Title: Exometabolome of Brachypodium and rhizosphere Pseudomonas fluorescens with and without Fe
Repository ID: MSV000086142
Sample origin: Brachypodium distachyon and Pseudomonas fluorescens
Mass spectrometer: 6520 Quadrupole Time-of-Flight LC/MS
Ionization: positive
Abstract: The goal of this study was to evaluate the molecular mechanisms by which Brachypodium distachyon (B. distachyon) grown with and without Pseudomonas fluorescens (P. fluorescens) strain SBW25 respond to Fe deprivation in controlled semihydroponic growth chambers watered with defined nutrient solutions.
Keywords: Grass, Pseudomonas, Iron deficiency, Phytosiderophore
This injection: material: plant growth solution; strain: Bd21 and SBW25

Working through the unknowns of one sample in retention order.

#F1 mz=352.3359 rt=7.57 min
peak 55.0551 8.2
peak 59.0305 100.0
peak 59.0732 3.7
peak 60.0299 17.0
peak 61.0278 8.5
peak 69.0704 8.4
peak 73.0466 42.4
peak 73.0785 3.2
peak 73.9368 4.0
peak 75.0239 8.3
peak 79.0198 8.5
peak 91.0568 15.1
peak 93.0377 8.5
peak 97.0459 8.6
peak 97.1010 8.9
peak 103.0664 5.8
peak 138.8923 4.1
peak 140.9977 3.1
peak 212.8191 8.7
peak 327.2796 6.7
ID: By mass alone: 97.1010 C7H13+, 61.0278 C2H5O2+.

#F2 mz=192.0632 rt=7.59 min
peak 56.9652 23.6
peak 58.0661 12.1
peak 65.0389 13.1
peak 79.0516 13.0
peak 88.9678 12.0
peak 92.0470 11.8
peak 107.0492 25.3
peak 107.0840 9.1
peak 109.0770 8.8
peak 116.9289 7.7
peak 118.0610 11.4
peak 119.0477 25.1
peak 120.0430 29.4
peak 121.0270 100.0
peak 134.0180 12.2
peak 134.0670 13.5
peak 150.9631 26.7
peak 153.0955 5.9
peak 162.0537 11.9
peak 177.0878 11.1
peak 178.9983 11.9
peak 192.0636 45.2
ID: Likely formula C10H9NO3 ([M+H]+, ion C10H10NO3+). This scan alone may not settle the call. (p = 0.76).
Peak assignments: 65.0389 = C5H5+ loss of C5H5NO3; 107.0492 = C7H7O+ loss of C3H3NO2; 119.0477 = C8H7O+ loss of C2H3NO2; 120.0430 = C7H6NO+ loss of C3H4O2; 121.0270 = C7H5O2+ loss of C3H5NO; 162.0537 = C9H8NO2+ loss of CH2O; 192.0636 = C10H10NO3+ precursor

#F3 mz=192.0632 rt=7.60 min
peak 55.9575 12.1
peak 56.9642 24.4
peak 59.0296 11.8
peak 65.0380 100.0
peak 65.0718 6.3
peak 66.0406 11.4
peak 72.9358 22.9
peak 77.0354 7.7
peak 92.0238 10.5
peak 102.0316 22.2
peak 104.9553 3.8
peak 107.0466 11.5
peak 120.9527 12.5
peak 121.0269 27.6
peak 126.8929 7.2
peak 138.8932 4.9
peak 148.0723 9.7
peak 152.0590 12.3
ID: Tentative composition C10H10NO3+. This scan alone may not settle the call.

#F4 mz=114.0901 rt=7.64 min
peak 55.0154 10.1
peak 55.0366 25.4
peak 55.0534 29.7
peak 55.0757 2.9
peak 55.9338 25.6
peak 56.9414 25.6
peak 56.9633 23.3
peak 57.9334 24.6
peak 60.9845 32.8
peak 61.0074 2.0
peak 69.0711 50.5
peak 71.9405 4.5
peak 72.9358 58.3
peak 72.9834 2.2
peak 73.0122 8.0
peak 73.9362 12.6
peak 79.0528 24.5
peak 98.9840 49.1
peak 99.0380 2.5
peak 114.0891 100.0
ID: Ion formula C6H12NO+; adduct and structure open. This scan alone may not settle the call. Much of the strong signal is not assigned to this ion.

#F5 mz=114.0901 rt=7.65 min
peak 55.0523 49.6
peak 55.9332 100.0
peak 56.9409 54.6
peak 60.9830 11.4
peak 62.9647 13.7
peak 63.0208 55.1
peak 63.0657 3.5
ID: Reads as inorganic or metal-containing ion. (p = 0.80)

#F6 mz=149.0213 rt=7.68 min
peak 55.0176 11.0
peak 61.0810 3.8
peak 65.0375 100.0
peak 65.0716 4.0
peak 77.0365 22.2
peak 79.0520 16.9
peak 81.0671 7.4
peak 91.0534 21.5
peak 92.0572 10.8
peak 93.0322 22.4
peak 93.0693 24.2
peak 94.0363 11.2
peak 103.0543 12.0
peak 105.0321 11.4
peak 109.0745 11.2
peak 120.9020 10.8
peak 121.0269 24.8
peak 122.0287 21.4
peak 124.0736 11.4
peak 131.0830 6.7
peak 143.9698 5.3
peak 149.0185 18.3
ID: Tentative composition C8H5O3+.

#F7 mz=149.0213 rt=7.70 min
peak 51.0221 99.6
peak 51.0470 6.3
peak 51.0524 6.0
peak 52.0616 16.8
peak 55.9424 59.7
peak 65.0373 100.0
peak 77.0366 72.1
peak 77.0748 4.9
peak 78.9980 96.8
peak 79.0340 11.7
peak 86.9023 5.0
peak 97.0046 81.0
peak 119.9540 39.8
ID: Tentative composition C8H5O3+. This scan alone may not settle the call. Much of the strong signal is not assigned to this ion.

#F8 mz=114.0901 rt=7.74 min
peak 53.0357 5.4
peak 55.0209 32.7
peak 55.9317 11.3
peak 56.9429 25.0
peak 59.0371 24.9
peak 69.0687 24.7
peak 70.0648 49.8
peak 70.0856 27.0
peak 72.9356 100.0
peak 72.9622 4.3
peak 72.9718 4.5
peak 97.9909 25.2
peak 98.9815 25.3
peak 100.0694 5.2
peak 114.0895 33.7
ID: Likely formula C6H11NO ([M+H]+, ion C6H12NO+). Much of the strong signal is not assigned to this ion.

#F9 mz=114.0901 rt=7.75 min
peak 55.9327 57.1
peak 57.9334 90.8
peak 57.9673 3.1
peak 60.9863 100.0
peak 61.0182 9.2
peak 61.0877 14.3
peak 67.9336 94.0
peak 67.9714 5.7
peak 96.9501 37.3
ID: Tentative composition C6H12NO+. This scan alone may not settle the call. Much of the strong signal is not assigned to this ion.

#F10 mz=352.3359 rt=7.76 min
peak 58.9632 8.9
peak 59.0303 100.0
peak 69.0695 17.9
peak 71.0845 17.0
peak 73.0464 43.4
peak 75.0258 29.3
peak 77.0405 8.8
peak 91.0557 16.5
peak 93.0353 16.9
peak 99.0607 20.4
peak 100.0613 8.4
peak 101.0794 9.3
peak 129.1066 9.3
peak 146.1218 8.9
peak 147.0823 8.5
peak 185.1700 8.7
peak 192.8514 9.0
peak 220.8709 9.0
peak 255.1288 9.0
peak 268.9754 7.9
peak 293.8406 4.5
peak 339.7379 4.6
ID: By mass alone: 71.0845 C5H11+, 69.0695 C5H9+.

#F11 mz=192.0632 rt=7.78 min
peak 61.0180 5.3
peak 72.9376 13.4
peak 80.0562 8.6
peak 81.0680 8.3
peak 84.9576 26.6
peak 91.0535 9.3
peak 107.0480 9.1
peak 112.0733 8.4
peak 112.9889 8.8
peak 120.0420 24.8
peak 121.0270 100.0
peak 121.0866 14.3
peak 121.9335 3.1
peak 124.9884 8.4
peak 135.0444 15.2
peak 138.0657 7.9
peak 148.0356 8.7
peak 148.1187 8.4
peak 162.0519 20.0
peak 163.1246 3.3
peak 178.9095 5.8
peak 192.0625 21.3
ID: Tentative composition C10H10NO3+. This scan alone may not settle the call.

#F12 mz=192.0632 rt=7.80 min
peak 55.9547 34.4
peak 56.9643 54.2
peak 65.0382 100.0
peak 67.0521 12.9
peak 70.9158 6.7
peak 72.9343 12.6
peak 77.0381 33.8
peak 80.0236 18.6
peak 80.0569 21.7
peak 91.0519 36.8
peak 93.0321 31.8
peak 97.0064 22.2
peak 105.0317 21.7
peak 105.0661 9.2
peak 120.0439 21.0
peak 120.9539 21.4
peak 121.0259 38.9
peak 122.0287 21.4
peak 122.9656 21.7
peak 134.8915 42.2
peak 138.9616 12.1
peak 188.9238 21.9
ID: Tentative composition C10H10NO3+. This scan alone may not settle the call. Much of the strong signal is not assigned to this ion.

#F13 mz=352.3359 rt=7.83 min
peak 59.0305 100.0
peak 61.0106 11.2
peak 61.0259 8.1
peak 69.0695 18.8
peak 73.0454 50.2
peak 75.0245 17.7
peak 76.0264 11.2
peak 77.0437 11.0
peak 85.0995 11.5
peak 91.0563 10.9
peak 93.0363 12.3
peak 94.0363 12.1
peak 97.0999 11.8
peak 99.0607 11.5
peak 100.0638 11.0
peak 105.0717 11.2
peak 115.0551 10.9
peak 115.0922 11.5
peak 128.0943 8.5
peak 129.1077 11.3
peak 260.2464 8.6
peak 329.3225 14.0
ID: By mass alone: 97.0999 C7H13+, 85.0995 C6H13+, 69.0695 C5H9+.

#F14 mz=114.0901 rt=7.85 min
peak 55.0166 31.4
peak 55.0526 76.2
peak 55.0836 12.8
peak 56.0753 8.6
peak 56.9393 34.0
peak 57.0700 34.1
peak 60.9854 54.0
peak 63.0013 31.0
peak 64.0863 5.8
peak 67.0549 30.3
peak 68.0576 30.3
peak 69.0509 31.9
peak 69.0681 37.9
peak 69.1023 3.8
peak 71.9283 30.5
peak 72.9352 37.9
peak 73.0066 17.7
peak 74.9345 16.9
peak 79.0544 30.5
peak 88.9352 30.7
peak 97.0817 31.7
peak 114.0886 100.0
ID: Neutral losses: CH3NO to 69.0681, C3H9N to 55.0166. By mass alone: 57.0700 C4H9+, 55.0166 C3H3O+.

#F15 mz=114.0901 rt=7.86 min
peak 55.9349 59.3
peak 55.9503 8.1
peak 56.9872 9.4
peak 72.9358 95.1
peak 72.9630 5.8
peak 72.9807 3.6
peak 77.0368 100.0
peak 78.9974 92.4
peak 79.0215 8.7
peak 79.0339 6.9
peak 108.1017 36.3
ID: Tentative composition C6H12NO+. This scan alone may not settle the call. Much of the strong signal is not assigned to this ion.

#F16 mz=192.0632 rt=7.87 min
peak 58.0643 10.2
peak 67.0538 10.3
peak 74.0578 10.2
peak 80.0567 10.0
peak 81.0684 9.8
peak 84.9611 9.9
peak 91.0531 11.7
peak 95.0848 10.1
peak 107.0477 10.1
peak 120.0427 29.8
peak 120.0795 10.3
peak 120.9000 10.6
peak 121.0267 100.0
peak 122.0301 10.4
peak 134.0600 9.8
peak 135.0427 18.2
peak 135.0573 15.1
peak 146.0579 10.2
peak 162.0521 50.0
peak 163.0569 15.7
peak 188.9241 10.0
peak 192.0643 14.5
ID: Tentative composition C10H10NO3+. (p = 0.57).
Peak assignments: 67.0538 = C5H7+ loss of C5H3NO3; 91.0531 = C7H7+ loss of C3H3NO3; 107.0477 = C7H7O+ loss of C3H3NO2; 120.0427 = C7H6NO+ loss of C3H4O2; 120.0795 = C8H10N+ loss of C2O3; 121.0267 = C7H5O2+ loss of C3H5NO; 134.0600 = C8H8NO+ loss of C2H2O2; 135.0427 = C8H7O2+ loss of C2H3NO; 146.0579 = C9H8NO+ loss of CH2O2; 192.0643 = C10H10NO3+ precursor

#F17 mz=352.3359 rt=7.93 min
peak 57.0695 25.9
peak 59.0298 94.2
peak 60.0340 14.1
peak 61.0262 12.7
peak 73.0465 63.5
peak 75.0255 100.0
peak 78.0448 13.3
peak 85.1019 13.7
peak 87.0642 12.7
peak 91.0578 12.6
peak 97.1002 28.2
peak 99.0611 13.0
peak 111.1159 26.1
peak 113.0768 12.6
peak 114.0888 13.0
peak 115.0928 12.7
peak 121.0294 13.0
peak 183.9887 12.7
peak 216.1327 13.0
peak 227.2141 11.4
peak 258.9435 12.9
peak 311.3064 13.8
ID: By mass alone: 111.1159 C8H15+, 97.1002 C7H13+, 57.0695 C4H9+.

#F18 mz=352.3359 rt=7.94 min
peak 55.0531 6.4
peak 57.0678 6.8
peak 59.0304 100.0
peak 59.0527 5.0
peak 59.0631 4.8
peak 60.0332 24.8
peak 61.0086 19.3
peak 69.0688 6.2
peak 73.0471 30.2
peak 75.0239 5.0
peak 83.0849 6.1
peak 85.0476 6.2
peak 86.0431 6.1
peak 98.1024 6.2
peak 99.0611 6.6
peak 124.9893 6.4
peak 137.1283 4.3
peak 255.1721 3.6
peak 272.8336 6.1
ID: By mass alone: 83.0849 C6H11+, 69.0688 C5H9+, 55.0531 C4H7+.

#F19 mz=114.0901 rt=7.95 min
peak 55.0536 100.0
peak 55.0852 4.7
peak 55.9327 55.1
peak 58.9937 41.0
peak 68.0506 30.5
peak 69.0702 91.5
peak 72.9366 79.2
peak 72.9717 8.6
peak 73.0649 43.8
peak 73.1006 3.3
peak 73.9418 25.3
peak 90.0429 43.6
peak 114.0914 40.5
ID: Tentative composition C6H12NO+.

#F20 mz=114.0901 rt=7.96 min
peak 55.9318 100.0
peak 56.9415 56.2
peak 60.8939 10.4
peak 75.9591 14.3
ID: Reads as inorganic or metal-containing ion. (p = 0.80)

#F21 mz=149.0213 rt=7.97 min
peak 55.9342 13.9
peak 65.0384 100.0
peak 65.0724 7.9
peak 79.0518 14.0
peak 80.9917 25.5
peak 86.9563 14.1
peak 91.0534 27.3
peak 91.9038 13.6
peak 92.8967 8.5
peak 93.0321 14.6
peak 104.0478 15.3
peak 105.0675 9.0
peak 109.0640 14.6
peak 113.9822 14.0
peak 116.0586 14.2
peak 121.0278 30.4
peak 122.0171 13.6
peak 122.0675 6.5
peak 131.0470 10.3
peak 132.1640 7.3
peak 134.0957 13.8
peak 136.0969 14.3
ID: Tentative composition C8H5O3+. Much of the strong signal is not assigned to this ion.

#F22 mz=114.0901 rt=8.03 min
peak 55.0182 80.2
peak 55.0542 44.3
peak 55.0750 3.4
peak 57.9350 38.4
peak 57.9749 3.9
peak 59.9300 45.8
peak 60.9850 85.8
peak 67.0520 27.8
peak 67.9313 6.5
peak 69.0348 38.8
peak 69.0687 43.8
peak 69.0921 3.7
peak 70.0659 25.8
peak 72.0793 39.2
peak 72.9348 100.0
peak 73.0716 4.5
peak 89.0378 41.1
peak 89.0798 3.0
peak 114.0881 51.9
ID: Neutral losses: C2H2O to 72.0793, CH3NO to 69.0687. By mass alone: 72.0793 C4H10N+, 69.0687 C5H9+, 55.0542 C4H7+, 55.0182 C3H3O+.
